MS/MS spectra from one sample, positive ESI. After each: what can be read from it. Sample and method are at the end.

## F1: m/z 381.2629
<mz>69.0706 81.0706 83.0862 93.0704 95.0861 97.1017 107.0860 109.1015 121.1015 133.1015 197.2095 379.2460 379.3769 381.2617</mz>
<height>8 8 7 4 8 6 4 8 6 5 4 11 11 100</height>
<label>"C5H9+" "C6H9+" "C6H11+" "C7H9+" "C7H11+" "C7H13+" "C8H11+" "C8H13+" "C9H13+" "C10H13+" "" "" "" "C20H38NaO5+ precursor"</label>
Interpretation: Tentative composition C20H38NaO5+. This ion alone may not settle the call. RT 10.2 min.

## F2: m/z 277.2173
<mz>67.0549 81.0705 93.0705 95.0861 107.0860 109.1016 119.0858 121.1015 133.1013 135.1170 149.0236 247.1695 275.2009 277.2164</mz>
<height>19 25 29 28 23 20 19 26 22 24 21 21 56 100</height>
<label>"C5H7+" "C6H9+" "C7H9+" "C7H11+" "C8H11+" "C8H13+" "C9H11+" "C9H13+" "C10H13+" "C10H15+" "" "C16H23O2+ (C2H6 lost)" "" "C18H29O2+ precursor"</label>
Interpretation: Composition C18H29O2+; not identified further. RT 10.3 min.

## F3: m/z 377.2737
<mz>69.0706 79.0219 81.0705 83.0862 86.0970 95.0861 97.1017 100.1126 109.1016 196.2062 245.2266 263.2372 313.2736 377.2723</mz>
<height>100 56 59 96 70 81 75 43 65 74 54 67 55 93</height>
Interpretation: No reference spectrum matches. No formula scored well. Fragments with one fitting formula: 109.1016 C8H13+, 100.1126 C6H14N+, 97.1017 C7H13+, 95.0861 C7H11+, 86.0970 C5H12N+, 83.0862 C6H11+, 81.0705 C6H9+, 69.0706 C5H9+. Often a marker: 86.0970 (leucine or isoleucine immonium); isomers are possible. RT 10.3 min.

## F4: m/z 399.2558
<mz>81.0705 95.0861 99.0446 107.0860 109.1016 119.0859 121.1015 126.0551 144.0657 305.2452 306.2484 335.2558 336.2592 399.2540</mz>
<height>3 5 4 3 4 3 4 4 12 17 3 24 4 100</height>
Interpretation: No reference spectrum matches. No formula scored well. Fragments with one fitting formula: 144.0657 C6H10NO3+, 121.1015 C9H13+, 119.0859 C9H11+, 109.1016 C8H13+, 107.0860 C8H11+, 99.0446 C5H7O2+, 95.0861 C7H11+, 81.0705 C6H9+. RT 10.3 min.

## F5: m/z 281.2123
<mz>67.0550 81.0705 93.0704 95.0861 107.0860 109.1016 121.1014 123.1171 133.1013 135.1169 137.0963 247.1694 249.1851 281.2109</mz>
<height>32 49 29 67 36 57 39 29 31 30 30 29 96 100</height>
<label>"C5H7+" "C6H9+" "C7H9+" "C7H11+" "C8H11+" "C8H13+" "C9H13+" "C9H15+" "C10H13+" "C10H15+" "C9H13O+" "C16H23O2+ (CH6O lost)" "C16H25O2+ (CH4O lost)" "C17H29O3+ precursor"</label>
Interpretation: Ion C17H29O3+, likely [M+H]+ of C17H28O3; structure open. RT 10.3 min.

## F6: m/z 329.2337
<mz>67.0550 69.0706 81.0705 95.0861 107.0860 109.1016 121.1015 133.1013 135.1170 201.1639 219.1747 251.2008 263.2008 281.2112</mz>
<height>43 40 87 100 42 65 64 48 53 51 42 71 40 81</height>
<label>"C5H7+" "C5H9+" "C6H9+" "C7H11+" "C8H11+" "C8H13+" "C9H13+" "C10H13+" "C10H15+" "C15H21+" "C15H23O+" "C16H27O2+ (C2H6O3 lost)" "C17H27O2+ (CH6O3 lost)" "C17H29O3+ (CH4O2 lost)"</label>
Interpretation: Ion C18H33O5+, likely [M+H]+ of C18H32O5; structure open. RT 10.3 min.

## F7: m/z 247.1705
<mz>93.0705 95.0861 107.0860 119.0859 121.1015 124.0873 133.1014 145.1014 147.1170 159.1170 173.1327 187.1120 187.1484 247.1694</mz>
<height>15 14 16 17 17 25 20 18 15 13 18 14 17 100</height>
<label>"C7H9+" "C7H11+" "C8H11+" "C9H11+" "C9H13+" "" "C10H13+" "C11H13+" "C11H15+" "C12H15+ (C4H8O2 lost)" "C13H17+ (C3H6O2 lost)" "C13H15O+ (C3H8O lost)" "C14H19+ (C2H4O2 lost)" "C16H23O2+ precursor"</label>
Interpretation: Composition C16H23O2+; not identified further. RT 10.3 min.

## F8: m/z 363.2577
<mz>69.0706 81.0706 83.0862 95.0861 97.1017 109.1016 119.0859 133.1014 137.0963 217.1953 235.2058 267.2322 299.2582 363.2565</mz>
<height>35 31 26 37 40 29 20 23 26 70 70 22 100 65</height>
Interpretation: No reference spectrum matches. Ranked ion formulas (unconfirmed): C19H39O4S+ 0.38. Fragments with one fitting formula: 133.1014 C10H13+, 119.0859 C9H11+, 109.1016 C8H13+, 97.1017 C7H13+, 95.0861 C7H11+, 83.0862 C6H11+, 81.0706 C6H9+, 69.0706 C5H9+. RT 10.3 min.

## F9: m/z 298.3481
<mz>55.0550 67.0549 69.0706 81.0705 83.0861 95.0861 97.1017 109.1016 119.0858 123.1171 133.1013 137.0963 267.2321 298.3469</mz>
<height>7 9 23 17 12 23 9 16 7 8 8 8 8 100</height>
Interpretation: Tentative composition C20H44N+. RT 10.3 min.

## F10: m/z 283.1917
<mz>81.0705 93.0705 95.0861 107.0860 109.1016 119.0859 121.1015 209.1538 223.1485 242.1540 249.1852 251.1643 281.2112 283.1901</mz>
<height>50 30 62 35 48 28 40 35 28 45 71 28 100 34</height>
<label>"C6H9+" "C7H9+" "C7H11+" "C8H11+" "C8H13+" "C9H11+" "C9H13+" "C13H21O2+ (C3H6O2 lost)" "" "" "" "C15H23O3+ (CH4O lost)" "" "C16H27O4+ precursor"</label>
Interpretation: Ion C16H27O4+, likely [M+H]+ of C16H26O4; structure open. RT 10.3 min.

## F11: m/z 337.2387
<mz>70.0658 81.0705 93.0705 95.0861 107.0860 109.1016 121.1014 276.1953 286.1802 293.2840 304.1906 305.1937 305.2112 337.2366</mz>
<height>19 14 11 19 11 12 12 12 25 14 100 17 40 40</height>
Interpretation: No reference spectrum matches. No formula scored well. Losses from the precursor: CH4O to 305.2112. Fragments with one fitting formula: 121.1014 C9H13+, 109.1016 C8H13+, 107.0860 C8H11+, 95.0861 C7H11+, 93.0705 C7H9+, 81.0705 C6H9+, 70.0658 C4H8N+. Often a marker: 70.0658 (proline immonium); isomers are possible. RT 10.3 min.

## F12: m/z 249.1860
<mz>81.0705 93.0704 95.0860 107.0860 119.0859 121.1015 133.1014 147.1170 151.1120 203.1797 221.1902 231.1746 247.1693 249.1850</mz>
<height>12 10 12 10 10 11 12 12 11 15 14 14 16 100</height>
<label>"C6H9+" "C7H9+" "C7H11+" "C8H11+" "C9H11+" "C9H13+" "C10H13+" "C11H15+" "C10H15O+ (C6H10O lost)" "C15H23+ (CH2O2 lost)" "C15H25O+ (CO lost)" "C16H23O+ (H2O lost)" "" "C16H25O2+ precursor"</label>
Interpretation: Composition C16H25O2+; not identified further. RT 10.3 min.

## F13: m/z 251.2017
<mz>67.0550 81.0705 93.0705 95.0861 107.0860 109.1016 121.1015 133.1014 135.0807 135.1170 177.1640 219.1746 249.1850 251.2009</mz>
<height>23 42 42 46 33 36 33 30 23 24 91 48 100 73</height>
<label>"C5H7+" "C6H9+" "C7H9+" "C7H11+" "C8H11+" "C8H13+" "C9H13+" "C10H13+" "C9H11O+" "C10H15+" "C13H21+ (C3H6O2 lost)" "C15H23O+ (CH4O lost)" "" "C16H27O2+ precursor"</label>
Interpretation: Composition C16H27O2+; not identified further. RT 10.3 min.

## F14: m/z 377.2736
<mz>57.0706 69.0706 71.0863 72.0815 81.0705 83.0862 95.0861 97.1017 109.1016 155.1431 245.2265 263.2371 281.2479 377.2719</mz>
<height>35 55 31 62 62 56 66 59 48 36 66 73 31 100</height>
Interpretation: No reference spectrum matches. No formula scored well. Fragments with one fitting formula: 109.1016 C8H13+, 97.1017 C7H13+, 95.0861 C7H11+, 83.0862 C6H11+, 81.0705 C6H9+, 72.0815 C4H10N+, 71.0863 C5H11+, 69.0706 C5H9+, 57.0706 C4H9+. RT 10.4 min.

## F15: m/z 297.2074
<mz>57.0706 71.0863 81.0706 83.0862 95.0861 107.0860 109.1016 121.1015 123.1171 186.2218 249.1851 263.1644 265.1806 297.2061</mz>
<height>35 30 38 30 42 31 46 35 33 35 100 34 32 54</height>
<label>"C4H9+" "C5H11+" "C6H9+" "C6H11+" "C7H11+" "C8H11+" "C8H13+" "C9H13+" "C9H15+" "" "C16H25O2+ (CH4O2 lost)" "C16H23O3+ (CH6O lost)" "C16H25O3+ (CH4O lost)" "C17H29O4+ precursor"</label>
Interpretation: Tentative composition C17H29O4+. RT 10.4 min.

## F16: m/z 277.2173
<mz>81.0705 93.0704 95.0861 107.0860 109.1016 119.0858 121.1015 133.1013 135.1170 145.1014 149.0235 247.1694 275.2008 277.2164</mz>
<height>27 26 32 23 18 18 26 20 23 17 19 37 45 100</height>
<label>"C6H9+" "C7H9+" "C7H11+" "C8H11+" "C8H13+" "C9H11+" "C9H13+" "C10H13+" "C10H15+" "C11H13+" "" "C16H23O2+ (C2H6 lost)" "" "C18H29O2+ precursor"</label>
Interpretation: Composition C18H29O2+; not identified further. RT 10.4 min.

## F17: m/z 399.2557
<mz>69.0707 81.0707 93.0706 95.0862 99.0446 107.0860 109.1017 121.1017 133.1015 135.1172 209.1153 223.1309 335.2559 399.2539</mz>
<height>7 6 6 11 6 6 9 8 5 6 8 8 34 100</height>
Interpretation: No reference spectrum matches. No formula scored well. Fragments with one fitting formula: 135.1172 C10H15+, 133.1015 C10H13+, 121.1017 C9H13+, 109.1017 C8H13+, 107.0860 C8H11+, 99.0446 C5H7O2+, 95.0862 C7H11+, 93.0706 C7H9+, 81.0707 C6H9+, 69.0707 C5H9+. RT 10.4 min.

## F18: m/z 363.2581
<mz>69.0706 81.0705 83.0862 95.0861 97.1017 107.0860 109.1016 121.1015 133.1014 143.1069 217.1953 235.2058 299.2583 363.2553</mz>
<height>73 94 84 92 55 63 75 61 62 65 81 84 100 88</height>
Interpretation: Tentative composition C18H36NO6+. What was isolated is the M+1 isotope of that ion. RT 10.4 min.

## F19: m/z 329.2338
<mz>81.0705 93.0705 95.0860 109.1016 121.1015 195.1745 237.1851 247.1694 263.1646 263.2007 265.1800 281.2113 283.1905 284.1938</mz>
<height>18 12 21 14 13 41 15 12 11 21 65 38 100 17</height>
<label>"C6H9+" "C7H9+" "C7H11+" "C8H13+" "C9H13+" "C13H23O+" "C15H25O2+ (C3H8O3 lost)" "C16H23O2+ (C2H10O3 lost)" "C16H23O3+ (C2H10O2 lost)" "C17H27O2+ (CH6O3 lost)" "C16H25O3+ (C2H8O2 lost)" "C17H29O3+ (CH4O2 lost)" "C16H27O4+ (C2H6O lost)" ""</label>
Interpretation: Ion C18H33O5+, likely [M+H]+ of C18H32O5; structure open. RT 10.4 min.

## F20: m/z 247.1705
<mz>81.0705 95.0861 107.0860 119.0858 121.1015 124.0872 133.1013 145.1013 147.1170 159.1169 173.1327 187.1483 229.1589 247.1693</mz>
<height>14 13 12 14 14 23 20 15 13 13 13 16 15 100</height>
<label>"C6H9+" "C7H11+" "C8H11+" "C9H11+" "C9H13+" "" "C10H13+" "C11H13+" "C11H15+" "C12H15+ (C4H8O2 lost)" "C13H17+ (C3H6O2 lost)" "C14H19+ (C2H4O2 lost)" "C16H21O+ (H2O lost)" "C16H23O2+ precursor"</label>
Interpretation: Composition C16H23O2+; not identified further. RT 10.4 min.

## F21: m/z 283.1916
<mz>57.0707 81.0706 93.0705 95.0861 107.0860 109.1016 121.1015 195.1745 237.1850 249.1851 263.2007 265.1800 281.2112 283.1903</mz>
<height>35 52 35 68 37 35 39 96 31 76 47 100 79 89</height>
<label>"C4H9+" "C6H9+" "C7H9+" "C7H11+" "C8H11+" "C8H13+" "C9H13+" "C13H23O+ (C3H4O3 lost)" "C15H25O2+ (CH2O2 lost)" "" "" "C16H25O3+ (H2O lost)" "" "C16H27O4+ precursor"</label>
Interpretation: Ion C16H27O4+, likely [M+H]+ of C16H26O4; structure open. RT 10.4 min.

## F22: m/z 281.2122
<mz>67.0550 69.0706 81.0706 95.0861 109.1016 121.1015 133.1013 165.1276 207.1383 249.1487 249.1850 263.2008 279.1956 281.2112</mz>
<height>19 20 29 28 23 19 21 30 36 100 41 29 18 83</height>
<label>"C5H7+" "C5H9+" "C6H9+" "C7H11+" "C8H13+" "C9H13+" "C10H13+" "C11H17O+" "C13H19O2+ (C4H10O lost)" "" "C16H25O2+ (CH4O lost)" "C17H27O2+ (H2O lost)" "" "C17H29O3+ precursor"</label>
Interpretation: Composition C17H29O3+; not identified further. RT 10.5 min.

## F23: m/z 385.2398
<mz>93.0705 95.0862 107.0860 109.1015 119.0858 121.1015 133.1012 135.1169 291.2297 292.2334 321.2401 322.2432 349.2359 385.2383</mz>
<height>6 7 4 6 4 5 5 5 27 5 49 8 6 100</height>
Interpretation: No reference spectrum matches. No formula scored well. Fragments with one fitting formula: 135.1169 C10H15+, 133.1012 C10H13+, 121.1015 C9H13+, 119.0858 C9H11+, 109.1015 C8H13+, 107.0860 C8H11+, 95.0862 C7H11+, 93.0705 C7H9+. RT 10.5 min.

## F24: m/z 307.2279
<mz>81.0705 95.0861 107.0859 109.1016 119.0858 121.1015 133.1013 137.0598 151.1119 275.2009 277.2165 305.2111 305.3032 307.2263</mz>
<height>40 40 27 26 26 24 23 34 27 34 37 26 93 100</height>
<label>"C6H9+" "C7H11+" "C8H11+" "C8H13+" "C9H11+" "C9H13+" "C10H13+" "C8H9O2+" "C10H15O+" "C18H27O2+ (CH4O lost)" "C18H29O2+ (CH2O lost)" "" "" "C19H31O3+ precursor"</label>
Interpretation: Composition C19H31O3+; not identified further. RT 10.5 min.

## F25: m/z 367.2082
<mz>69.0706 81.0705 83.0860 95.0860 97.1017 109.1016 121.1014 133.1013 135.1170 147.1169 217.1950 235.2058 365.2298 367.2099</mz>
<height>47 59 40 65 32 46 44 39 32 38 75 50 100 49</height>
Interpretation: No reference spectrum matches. No formula scored well. Fragments with one fitting formula: 147.1169 C11H15+, 135.1170 C10H15+, 133.1013 C10H13+, 121.1014 C9H13+, 109.1016 C8H13+, 97.1017 C7H13+, 95.0860 C7H11+, 83.0860 C6H11+, 81.0705 C6H9+, 69.0706 C5H9+. RT 10.6 min.

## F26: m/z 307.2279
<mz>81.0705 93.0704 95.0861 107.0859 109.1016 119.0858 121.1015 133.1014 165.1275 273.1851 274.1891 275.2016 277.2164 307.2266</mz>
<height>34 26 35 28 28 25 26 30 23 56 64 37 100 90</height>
<label>"C6H9+" "C7H9+" "C7H11+" "C8H11+" "C8H13+" "C9H11+" "C9H13+" "C10H13+" "C11H17O+" "C18H25O2+ (CH6O lost)" "" "C18H27O2+ (CH4O lost)" "C18H29O2+ (CH2O lost)" "C19H31O3+ precursor"</label>
Interpretation: Ion C19H31O3+, likely [M+H]+ of C19H30O3; structure open. RT 10.6 min.

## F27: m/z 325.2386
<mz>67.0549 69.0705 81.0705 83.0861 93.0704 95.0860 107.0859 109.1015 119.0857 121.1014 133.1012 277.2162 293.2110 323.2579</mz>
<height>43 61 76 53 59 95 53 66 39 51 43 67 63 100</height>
<label>"C5H7+" "C5H9+" "C6H9+" "C6H11+" "C7H9+" "C7H11+" "C8H11+" "C8H13+" "C9H11+" "C9H13+" "C10H13+" "C18H29O2+ (CH4O2 lost)" "C18H29O3+ (CH4O lost)" ""</label>
Interpretation: Ion C19H33O4+, likely [M+H]+ of C19H32O4; structure open. RT 10.6 min.

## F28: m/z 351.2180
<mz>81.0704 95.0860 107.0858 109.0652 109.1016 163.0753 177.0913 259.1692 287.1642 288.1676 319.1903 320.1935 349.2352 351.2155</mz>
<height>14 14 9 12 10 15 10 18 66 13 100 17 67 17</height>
<label>"C6H9+" "C7H11+" "C8H11+" "C7H9O+" "C8H13+" "C10H11O2+" "C11H13O2+" "C17H23O2+ (C3H8O3 lost)" "C18H23O3+ (C2H8O2 lost)" "" "C19H27O4+ (CH4O lost)" "" "" "C20H31O5+ precursor"</label>
Interpretation: Ion C20H31O5+, likely [M+H]+ of C20H30O5; structure open. RT 10.6 min.

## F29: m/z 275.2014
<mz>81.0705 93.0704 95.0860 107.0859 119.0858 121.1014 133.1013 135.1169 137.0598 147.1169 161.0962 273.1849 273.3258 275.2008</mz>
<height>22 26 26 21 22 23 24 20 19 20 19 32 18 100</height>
<label>"C6H9+" "C7H9+" "C7H11+" "C8H11+" "C9H11+" "C9H13+" "C10H13+" "C10H15+" "C8H9O2+" "C11H15+" "C11H13O+" "" "" "C18H27O2+ precursor"</label>
Interpretation: Composition C18H27O2+; not identified further. RT 10.7 min.

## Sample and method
Listed for the study as a whole: Synechococcus, environmental samples
Mass spectrometer: Q Exactive HF-X
Preparation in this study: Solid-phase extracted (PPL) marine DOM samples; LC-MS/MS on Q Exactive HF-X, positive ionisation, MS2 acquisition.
Method: positive mode, MS2, Q Exactive HF-X
Data set: DOM Interlab-LCMS 2021 - lab 18
Tags: DOM, Interlab LCMS
Repository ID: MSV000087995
